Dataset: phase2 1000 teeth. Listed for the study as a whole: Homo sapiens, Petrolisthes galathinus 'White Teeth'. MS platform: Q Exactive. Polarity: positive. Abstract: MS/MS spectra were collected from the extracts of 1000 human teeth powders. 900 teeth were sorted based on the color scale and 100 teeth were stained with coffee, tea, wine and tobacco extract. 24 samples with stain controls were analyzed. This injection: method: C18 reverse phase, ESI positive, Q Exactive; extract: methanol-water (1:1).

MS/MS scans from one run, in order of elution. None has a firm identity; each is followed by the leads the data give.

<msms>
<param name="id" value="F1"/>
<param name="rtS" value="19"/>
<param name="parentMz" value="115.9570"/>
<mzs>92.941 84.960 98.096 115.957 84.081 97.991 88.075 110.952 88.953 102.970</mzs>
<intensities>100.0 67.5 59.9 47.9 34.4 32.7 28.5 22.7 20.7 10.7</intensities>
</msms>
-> No confident formula. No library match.

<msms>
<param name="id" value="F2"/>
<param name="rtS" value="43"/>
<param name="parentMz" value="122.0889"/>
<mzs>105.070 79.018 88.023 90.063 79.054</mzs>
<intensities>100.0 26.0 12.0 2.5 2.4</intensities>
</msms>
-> No confident formula. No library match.

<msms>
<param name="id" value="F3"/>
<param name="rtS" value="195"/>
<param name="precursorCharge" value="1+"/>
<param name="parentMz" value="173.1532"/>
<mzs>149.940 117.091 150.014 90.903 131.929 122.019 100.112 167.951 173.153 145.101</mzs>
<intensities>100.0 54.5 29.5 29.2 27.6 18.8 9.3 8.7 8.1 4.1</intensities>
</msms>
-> Tentative composition C10H21O2+. Much of the strong signal is not assigned to this ion.

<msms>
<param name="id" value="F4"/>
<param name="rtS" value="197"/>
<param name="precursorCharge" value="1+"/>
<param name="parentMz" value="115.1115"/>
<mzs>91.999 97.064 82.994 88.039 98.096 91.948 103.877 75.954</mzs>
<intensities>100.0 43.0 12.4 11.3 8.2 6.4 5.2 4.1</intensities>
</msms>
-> C7H15O+; most likely C7H14O as [M+H]+. No structure assigned. Much of the strong signal is not assigned to this ion.

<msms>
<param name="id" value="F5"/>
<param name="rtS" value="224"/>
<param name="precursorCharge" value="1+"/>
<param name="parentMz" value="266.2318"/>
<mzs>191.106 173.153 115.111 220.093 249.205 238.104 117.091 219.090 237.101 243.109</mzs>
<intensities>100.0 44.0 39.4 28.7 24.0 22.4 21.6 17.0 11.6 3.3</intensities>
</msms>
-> C13H32NO4+; most likely C13H28O4 as [M+NH4]+. No structure assigned. Much of the strong signal is not assigned to this ion.

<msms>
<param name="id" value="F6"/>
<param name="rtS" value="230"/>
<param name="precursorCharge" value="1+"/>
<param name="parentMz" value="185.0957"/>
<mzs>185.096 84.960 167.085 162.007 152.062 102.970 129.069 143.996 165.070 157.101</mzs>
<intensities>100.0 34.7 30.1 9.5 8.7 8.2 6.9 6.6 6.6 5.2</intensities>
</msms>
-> The ion is C13H13O+.

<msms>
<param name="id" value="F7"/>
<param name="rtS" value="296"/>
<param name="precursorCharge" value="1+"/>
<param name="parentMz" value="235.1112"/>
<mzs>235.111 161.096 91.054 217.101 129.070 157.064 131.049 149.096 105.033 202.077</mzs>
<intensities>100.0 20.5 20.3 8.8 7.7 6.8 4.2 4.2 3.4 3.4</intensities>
<ion>"C17H15O+ (precursor)" "" "C7H7+" "C17H13+ (H2O lost)" "C10H9+" "C11H9O+ (C6H6 lost)" "C9H7O+" "" "C7H5O+" "C16H10+•"</ion>
</msms>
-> The ion is C17H15O+. Confidence 1.00.

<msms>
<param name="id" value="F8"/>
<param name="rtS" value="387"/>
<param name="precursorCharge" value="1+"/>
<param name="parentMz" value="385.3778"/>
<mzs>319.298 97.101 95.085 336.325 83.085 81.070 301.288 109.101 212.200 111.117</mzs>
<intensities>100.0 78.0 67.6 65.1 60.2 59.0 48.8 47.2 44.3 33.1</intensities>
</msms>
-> By mass alone: 111.117 C8H15+, 109.101 C8H13+, 97.101 C7H13+, 95.085 C7H11+, 83.085 C6H11+, 81.070 C6H9+. Ranked ion formulas (unconfirmed): C23H49N2O2+ 0.42. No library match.
